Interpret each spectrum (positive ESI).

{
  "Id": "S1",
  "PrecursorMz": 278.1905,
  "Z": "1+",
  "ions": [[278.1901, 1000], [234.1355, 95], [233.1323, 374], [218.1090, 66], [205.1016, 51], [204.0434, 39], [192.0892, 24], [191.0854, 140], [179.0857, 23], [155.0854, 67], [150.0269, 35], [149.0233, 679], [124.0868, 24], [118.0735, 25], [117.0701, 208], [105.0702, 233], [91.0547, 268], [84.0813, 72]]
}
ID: Composition C20H24N+; not identified further. Class: Dibenzocycloheptenes. Eluted at 362 s.
Annotated peaks: 278.1901 = C20H24N+ precursor | 233.1323 = C18H17+ (C2H7N lost) | 205.1016 = C16H13+ (C4H11N lost) | 191.0854 = C15H11+ (C5H13N lost) | 155.0854 = C12H11+ | 117.0701 = C9H9+ | 105.0702 = C8H9+ | 91.0547 = C7H7+ | 84.0813 = C5H10N+

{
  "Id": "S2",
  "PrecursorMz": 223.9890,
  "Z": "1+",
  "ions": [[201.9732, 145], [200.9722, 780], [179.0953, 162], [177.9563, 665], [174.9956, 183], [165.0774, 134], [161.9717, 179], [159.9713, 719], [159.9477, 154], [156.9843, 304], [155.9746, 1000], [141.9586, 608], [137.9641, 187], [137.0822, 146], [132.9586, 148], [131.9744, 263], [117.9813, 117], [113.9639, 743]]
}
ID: Likely inorganic or metal-containing ion. Eluted at 363 s.

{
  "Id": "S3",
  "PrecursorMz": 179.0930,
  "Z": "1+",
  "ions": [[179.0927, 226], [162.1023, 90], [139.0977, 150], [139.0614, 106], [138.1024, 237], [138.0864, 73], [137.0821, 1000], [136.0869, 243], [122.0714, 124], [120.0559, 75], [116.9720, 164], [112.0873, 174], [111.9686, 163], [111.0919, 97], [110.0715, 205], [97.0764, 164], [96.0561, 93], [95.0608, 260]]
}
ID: C8H11N4O+; most likely C8H10N4O as [M+H]+. No structure assigned. Eluted at 364 s.
Annotated peaks: 179.0927 = C8H11N4O+ precursor | 139.0614 = C5H7N4O+ (C3H4 lost) | 137.0821 = C6H9N4+ (C2H2O lost) | 136.0869 = C7H10N3+ (HNCO lost) | 122.0714 = C6H8N3+ (C2H3NO lost) | 120.0559 = C6H6N3+ (C2H5NO lost) | 112.0873 = C5H10N3+ (C3HNO lost) | 111.0919 = C6H11N2+ (C2N2O lost) | 110.0715 = C5H8N3+ (C3H3NO lost) | 97.0764 = C5H9N2+ (C3H2N2O lost) | 96.0561 = C4H6N3+ (C4H5NO lost) | 95.0608 = C5H7N2+ (C3H4N2O lost)

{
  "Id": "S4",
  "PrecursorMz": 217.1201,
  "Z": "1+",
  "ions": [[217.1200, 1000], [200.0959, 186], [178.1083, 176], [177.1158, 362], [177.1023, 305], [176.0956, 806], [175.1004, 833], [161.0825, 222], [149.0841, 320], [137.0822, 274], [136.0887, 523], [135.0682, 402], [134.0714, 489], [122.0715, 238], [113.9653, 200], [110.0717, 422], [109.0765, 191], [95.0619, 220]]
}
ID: Tentative composition C10H13N6+. A better scan would help confirm this. Much of the strong signal is not assigned to this ion. Eluted at 365 s.

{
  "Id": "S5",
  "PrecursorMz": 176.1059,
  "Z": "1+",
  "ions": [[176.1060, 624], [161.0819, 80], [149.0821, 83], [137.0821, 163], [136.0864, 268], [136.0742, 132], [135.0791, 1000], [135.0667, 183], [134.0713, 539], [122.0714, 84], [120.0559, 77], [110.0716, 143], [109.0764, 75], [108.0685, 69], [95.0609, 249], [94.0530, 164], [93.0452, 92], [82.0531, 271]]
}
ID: Low-mass fragments fit 149.0821 C7H9N4+, 137.0821 C6H9N4+, 135.0667 C6H7N4+, 134.0713 C7H8N3+, 122.0714 C6H8N3+, 120.0559 C6H6N3+, 110.0716 C5H8N3+, 109.0764 C6H9N2+. Formula: undetermined. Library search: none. Eluted at 365 s.

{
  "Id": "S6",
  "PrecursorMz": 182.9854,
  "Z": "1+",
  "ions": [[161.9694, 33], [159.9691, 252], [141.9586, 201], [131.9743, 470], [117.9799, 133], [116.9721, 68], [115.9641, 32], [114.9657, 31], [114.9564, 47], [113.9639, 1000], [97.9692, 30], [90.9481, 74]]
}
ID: Likely inorganic or metal-containing ion. Eluted at 365 s.

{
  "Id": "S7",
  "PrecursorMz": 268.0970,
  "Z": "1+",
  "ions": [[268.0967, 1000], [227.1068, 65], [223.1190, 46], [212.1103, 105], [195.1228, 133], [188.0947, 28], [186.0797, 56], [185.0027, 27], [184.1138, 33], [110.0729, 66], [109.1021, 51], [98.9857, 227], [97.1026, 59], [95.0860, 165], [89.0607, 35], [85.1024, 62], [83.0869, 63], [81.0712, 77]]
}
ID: Tentative composition C16H14NO3+. This spectrum alone may not be enough to confirm it. Eluted at 366 s.

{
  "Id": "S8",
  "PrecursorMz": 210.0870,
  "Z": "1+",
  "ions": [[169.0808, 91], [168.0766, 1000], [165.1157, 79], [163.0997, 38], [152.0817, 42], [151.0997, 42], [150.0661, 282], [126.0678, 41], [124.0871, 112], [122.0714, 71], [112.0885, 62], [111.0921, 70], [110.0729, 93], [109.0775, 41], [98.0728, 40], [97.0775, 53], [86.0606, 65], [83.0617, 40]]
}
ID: Tentative composition C9H12N3O3+. Eluted at 368 s.
Annotated peaks: 168.0766 = C7H10N3O2+ (C2H2O lost) | 152.0817 = C7H10N3O+ (C2H2O2 lost) | 150.0661 = C7H8N3O+ (C2H4O2 lost) | 124.0871 = C6H10N3+ (C3H2O3 lost) | 122.0714 = C6H8N3+ (C3H4O3 lost) | 111.0921 = C6H11N2+ (C3HNO3 lost) | 86.0606 = C4H8NO+

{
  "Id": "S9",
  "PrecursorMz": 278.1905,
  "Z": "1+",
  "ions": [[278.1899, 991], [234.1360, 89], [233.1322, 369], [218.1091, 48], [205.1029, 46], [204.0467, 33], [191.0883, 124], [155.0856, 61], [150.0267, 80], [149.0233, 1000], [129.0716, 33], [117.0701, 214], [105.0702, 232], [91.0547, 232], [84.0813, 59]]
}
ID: Composition C20H24N+; not identified further. Eluted at 368 s.

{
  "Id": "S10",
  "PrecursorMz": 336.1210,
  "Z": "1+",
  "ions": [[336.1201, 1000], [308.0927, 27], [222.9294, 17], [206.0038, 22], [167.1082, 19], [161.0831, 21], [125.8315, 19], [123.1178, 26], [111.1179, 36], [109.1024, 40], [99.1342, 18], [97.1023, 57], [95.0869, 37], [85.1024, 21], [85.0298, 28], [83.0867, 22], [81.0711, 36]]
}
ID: Composition C18H19NNaO4+; not identified further. Another ion of the same compound would help confirm this. Eluted at 369 s.

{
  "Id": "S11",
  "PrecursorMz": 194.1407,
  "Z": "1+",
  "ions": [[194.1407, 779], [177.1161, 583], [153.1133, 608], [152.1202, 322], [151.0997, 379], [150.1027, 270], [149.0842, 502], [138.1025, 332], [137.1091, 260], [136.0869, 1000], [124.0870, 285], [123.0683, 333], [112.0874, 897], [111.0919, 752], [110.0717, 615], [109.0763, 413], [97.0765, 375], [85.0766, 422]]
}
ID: Composition C9H16N5+; not identified further. Eluted at 369 s.

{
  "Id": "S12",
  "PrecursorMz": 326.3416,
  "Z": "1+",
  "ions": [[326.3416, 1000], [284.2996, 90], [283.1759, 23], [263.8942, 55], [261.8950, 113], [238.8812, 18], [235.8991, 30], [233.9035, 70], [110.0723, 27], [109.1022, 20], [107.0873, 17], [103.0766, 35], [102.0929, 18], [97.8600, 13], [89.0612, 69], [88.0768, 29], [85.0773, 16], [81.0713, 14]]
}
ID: Composition C21H44NO+; not identified further. A better scan would help confirm this. Eluted at 369 s.

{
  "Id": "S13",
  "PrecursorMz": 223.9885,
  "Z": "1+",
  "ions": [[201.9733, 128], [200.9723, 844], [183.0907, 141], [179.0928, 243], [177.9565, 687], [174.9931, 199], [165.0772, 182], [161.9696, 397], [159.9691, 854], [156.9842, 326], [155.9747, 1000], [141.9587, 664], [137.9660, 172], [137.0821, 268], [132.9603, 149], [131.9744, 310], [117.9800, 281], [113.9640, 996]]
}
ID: Likely inorganic or metal-containing ion. Eluted at 369 s.

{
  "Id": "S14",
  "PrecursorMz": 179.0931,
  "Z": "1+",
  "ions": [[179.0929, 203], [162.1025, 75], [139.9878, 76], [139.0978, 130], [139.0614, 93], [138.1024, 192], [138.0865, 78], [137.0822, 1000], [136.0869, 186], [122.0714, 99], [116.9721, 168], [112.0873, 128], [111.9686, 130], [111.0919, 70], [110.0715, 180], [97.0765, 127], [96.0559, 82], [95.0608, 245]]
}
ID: C8H11N4O+; most likely C8H10N4O as [M+H]+. No structure assigned. Eluted at 370 s.
Annotated peaks: 179.0929 = C8H11N4O+ precursor | 139.0614 = C5H7N4O+ (C3H4 lost) | 137.0822 = C6H9N4+ (C2H2O lost) | 136.0869 = C7H10N3+ (HNCO lost) | 122.0714 = C6H8N3+ (C2H3NO lost) | 112.0873 = C5H10N3+ (C3HNO lost) | 111.0919 = C6H11N2+ (C2N2O lost) | 110.0715 = C5H8N3+ (C3H3NO lost) | 97.0765 = C5H9N2+ (C3H2N2O lost) | 96.0559 = C4H6N3+ (C4H5NO lost) | 95.0608 = C5H7N2+ (C3H4N2O lost)

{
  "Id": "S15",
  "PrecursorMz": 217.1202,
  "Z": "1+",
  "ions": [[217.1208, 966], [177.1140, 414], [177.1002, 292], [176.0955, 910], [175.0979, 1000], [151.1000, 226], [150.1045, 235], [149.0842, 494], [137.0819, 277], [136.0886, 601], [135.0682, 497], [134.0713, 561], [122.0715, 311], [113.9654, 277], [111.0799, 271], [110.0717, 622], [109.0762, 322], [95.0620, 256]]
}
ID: Tentative composition C10H13N6+. A better scan would help confirm this. Eluted at 371 s.

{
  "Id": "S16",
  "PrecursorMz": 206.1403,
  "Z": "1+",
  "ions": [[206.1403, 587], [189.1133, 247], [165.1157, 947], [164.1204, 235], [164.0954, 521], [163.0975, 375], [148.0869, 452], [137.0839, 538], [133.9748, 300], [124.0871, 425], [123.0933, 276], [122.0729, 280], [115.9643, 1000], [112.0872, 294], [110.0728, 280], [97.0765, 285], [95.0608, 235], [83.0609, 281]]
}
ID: Tentative composition C10H16N5+. This spectrum alone may not be enough to confirm it. Much of the strong signal is not assigned to this ion. Eluted at 371 s.

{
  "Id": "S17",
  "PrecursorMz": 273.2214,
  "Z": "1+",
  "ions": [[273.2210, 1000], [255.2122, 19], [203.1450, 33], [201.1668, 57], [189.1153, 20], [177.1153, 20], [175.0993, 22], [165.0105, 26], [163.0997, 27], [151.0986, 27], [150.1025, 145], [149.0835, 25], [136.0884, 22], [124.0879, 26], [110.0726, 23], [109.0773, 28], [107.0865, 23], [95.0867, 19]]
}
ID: Tentative composition C19H29O+. A better scan would help confirm this. Eluted at 371 s.

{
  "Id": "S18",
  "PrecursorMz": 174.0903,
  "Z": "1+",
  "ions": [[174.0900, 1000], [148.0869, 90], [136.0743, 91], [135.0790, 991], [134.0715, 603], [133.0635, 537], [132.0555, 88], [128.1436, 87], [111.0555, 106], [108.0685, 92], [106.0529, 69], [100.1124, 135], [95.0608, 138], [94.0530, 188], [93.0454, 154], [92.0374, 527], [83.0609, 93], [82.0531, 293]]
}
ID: Low-mass fragments fit 134.0715 C7H8N3+, 132.0555 C7H6N3+, 100.1124 C6H14N+. Formula: undetermined. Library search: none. Eluted at 371 s.

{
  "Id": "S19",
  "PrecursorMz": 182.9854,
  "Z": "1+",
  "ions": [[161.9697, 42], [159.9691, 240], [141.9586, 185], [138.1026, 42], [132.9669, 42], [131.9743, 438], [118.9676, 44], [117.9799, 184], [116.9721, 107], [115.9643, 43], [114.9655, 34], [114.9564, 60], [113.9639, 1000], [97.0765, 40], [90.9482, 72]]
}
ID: Likely inorganic or metal-containing ion. Eluted at 372 s.

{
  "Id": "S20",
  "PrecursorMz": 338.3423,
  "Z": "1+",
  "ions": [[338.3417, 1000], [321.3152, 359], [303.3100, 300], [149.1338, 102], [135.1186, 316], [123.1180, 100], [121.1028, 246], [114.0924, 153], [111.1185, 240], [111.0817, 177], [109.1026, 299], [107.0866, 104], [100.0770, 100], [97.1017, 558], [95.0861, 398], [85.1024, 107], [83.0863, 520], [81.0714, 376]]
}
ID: Composition C22H44NO+; not identified further. A better scan would help confirm this. Eluted at 372 s.

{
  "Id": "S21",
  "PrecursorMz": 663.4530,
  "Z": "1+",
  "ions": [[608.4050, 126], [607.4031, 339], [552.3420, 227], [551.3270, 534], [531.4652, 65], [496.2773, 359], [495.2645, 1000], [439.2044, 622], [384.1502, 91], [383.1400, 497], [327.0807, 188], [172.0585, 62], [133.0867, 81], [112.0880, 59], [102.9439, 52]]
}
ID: Composition C42H64O4P+; not identified further. A better scan would help confirm this. Eluted at 372 s.

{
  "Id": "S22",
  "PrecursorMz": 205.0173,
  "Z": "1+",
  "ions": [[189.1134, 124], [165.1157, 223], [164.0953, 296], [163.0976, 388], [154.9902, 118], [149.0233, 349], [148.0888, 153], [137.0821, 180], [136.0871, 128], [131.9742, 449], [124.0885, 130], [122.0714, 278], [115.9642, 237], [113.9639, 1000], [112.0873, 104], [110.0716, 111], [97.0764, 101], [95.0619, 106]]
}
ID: Probably not a sample metabolite as such: iron adduct ion, FeC7H9N4+. A better scan would help confirm this. Eluted at 373 s.

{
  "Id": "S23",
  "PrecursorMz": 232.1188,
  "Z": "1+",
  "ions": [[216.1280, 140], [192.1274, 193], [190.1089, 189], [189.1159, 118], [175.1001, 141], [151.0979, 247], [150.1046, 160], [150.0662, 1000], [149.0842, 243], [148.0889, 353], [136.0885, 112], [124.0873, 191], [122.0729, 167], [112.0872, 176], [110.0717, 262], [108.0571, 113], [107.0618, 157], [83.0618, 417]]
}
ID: Tentative composition C11H14N5O+. Another ion of the same compound would help confirm this. Eluted at 373 s.
Annotated peaks: 190.1089 = C9H12N5+ (C2H2O lost) | 151.0979 = C7H11N4+ (C4H3NO lost) | 150.0662 = C7H8N3O+ (C4H6N2 lost) | 149.0842 = C9H11NO+• | 124.0873 = C6H10N3+ | 122.0729 = C8H10O+• | 112.0872 = C5H10N3+ | 110.0717 = C5H8N3+ | 108.0571 = C7H8O+•

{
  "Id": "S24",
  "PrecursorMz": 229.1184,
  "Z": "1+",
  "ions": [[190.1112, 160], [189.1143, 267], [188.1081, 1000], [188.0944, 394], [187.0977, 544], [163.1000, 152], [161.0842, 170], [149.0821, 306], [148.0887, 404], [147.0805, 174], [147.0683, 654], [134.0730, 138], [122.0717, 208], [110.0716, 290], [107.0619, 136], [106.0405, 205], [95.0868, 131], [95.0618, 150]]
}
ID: Low-mass fragments fit 149.0821 C7H9N4+, 122.0717 C6H8N3+, 110.0716 C5H8N3+, 106.0405 C5H4N3+. Often a marker: 110.0716 (histidine immonium); isomers are possible. Formula: undetermined. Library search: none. Eluted at 373 s.

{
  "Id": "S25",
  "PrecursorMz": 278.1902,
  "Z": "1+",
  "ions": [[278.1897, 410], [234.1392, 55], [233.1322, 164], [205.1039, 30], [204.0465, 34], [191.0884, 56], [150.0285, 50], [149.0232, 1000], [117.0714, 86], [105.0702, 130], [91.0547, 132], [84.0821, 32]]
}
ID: Composition C20H24N+; not identified further. Much of the strong signal is not assigned to this ion. Eluted at 374 s.

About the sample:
Acquired on: Orbitrap (Q-Exactive)
Study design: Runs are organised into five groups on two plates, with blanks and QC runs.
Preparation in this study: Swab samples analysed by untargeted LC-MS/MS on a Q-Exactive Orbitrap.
Run type: pooled QC
Accession: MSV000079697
